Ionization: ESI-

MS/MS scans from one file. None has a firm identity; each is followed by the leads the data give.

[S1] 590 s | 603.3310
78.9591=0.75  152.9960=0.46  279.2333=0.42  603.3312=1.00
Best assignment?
Ion formula probably C30H52O10P-.
Annotated peaks: m/z 78.9591 O3P-; m/z 152.9960 C3H6O5P-; m/z 279.2333 C18H31O2-; m/z 603.3312 precursor

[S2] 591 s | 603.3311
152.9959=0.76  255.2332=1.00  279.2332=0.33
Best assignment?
Ion formula probably C30H52O10P-.
Annotated peaks: m/z 152.9959 C3H6O5P-; m/z 255.2332 C16H31O2-; m/z 279.2332 C18H31O2-

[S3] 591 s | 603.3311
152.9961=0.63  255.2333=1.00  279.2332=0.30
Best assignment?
Ion formula probably C30H52O10P-.
Annotated peaks: m/z 152.9961 C3H6O5P-; m/z 255.2333 C16H31O2-; m/z 279.2332 C18H31O2-

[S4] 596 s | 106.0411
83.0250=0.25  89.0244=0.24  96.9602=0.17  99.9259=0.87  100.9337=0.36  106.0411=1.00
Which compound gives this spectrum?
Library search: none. No formula scored well.

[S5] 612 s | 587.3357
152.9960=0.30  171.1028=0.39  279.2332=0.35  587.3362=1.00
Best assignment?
A weak lead: PA 27:3;O, C30H53O9P, [M-H]-. (p = 0.61).
Annotated peaks: m/z 152.9960 C3H6O5P-; m/z 171.1028 C9H15O3-; m/z 279.2332 C18H31O2-; m/z 587.3362 precursor

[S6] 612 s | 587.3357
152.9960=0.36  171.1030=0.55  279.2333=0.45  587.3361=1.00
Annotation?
A weak lead: PA 27:3;O, C30H53O9P, [M-H]-. (p = 0.61).
Annotated peaks: m/z 152.9960 C3H6O5P-; m/z 171.1030 C9H15O3-; m/z 279.2333 C18H31O2-; m/z 587.3361 precursor

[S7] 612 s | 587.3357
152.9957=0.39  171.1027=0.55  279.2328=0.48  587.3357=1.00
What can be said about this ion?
A weak lead: PA 27:3;O, C30H53O9P, [M-H]-. (p = 0.61).
Annotated peaks: m/z 152.9957 C3H6O5P-; m/z 171.1027 C9H15O3-; m/z 279.2328 C18H31O2-; m/z 587.3357 precursor

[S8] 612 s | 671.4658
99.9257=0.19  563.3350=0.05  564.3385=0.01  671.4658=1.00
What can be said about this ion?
The ion is C37H68O8P-. A better scan would help confirm this.

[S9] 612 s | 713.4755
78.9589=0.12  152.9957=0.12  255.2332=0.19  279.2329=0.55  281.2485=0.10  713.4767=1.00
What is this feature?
Likely formula C39H71O9P ([M-H]-, ion C39H70O9P-). (p = 0.76).
Annotated peaks: m/z 78.9589 O3P-; m/z 152.9957 C3H6O5P-; m/z 255.2332 C16H31O2-; m/z 279.2329 C18H31O2-; m/z 281.2485 C18H33O2-; m/z 713.4767 precursor

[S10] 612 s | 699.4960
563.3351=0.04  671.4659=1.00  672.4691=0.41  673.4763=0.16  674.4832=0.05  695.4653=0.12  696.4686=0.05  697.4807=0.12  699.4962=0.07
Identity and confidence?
Likely formula C39H73O8P ([M-H]-, ion C39H72O8P-). A better scan would help confirm this. (p = 0.92).
Annotated peaks: m/z 671.4659 C37H68O8P-; m/z 699.4962 precursor

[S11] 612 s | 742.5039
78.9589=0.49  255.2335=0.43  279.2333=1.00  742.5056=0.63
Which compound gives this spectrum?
Likely formula C40H74NO9P ([M-H]-, ion C40H73NO9P-). (p = 0.72).
Chance of each structure for C40H74NO9P [M-H]-: CCCCCC=CCC=CCCCCCCCC(=O)OC(COC(=O)CCCCCCCCCCCCCCC)COP(=O)(O)OCCNC=O (in silico) 0.06; CCCCCC=CCC=CCCCCCCCC(=O)OC(COC(=O)CCCCCCCCCCCCCCC)COP(=O)(O)OCC(N)C=O (in silico) 0.03; none of these 0.91
Annotated peaks: m/z 78.9589 O3P-; m/z 255.2335 C16H31O2-; m/z 279.2333 C18H31O2-; m/z 742.5056 precursor

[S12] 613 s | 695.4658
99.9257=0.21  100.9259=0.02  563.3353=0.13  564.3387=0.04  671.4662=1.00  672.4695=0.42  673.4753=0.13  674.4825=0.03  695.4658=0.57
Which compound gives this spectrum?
The ion is C39H68O8P-. A better scan would help confirm this.

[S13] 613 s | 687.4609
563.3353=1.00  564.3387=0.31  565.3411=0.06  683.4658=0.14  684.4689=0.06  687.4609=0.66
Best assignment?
[M-H]- of PA 34:2;O, C37H69O9P. A better scan would help confirm this. (p = 0.90).
Annotated peaks: m/z 563.3353 C28H52O9P-; m/z 687.4609 precursor

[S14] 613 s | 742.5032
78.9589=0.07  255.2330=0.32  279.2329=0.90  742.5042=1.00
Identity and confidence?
Likely formula C40H74NO9P ([M-H]-, ion C40H73NO9P-). (p = 0.72).
Chance of each structure for C40H74NO9P [M-H]-: CCCCCC=CCC=CCCCCCCCC(=O)OC(COC(=O)CCCCCCCCCCCCCCC)COP(=O)(O)OCCNC=O (in silico) 0.06; CCCCCC=CCC=CCCCCCCCC(=O)OC(COC(=O)CCCCCCCCCCCCCCC)COP(=O)(O)OCC(N)C=O (in silico) 0.03; none of these 0.91
Annotated peaks: m/z 78.9589 O3P-; m/z 255.2330 C16H31O2-; m/z 279.2329 C18H31O2-; m/z 742.5042 precursor

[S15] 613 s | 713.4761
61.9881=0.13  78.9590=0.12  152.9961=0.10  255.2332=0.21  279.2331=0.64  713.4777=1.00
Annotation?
Ion formula probably C39H70O9P-. (p = 0.85).
Annotated peaks: m/z 78.9590 O3P-; m/z 152.9961 C3H6O5P-; m/z 255.2332 C16H31O2-; m/z 279.2331 C18H31O2-; m/z 713.4777 precursor

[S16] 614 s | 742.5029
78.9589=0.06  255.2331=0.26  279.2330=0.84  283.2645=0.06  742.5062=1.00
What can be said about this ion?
Likely formula C40H74NO9P ([M-H]-, ion C40H73NO9P-). (p = 0.72).
Chance of each structure for C40H74NO9P [M-H]-: CCCCCC=CCC=CCCCCCCCC(=O)OC(COC(=O)CCCCCCCCCCCCCCC)COP(=O)(O)OCCNC=O (in silico) 0.06; CCCCCC=CCC=CCCCCCCCC(=O)OC(COC(=O)CCCCCCCCCCCCCCC)COP(=O)(O)OCC(N)C=O (in silico) 0.03; none of these 0.91
Annotated peaks: m/z 78.9589 O3P-; m/z 255.2331 C16H31O2-; m/z 279.2330 C18H31O2-; m/z 283.2645 C18H35O2-; m/z 742.5062 precursor

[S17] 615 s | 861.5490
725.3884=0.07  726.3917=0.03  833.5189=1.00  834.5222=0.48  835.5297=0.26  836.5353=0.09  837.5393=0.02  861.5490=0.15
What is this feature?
Likely formula C45H83O13P ([M-H]-, ion C45H82O13P-). A better scan would help confirm this. (p = 0.93).
Annotated peaks: m/z 833.5189 C43H78O13P-; m/z 861.5490 precursor

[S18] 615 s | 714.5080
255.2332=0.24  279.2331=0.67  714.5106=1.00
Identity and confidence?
Probably PE 34:2, C39H74NO8P, as [M-H]-. (p = 0.88).
Annotated peaks: m/z 255.2332 C16H31O2-; m/z 279.2331 C18H31O2-; m/z 714.5106 precursor

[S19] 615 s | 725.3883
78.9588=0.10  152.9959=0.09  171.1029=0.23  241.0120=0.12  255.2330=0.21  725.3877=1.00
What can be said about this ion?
A weak lead: PI 25:1;O, C34H63O14P, [M-H]-. (p = 0.55).
Annotated peaks: m/z 78.9588 O3P-; m/z 152.9959 C3H6O5P-; m/z 171.1029 C9H15O3-; m/z 241.0120 C6H10O8P-; m/z 255.2330 C16H31O2-; m/z 725.3877 precursor
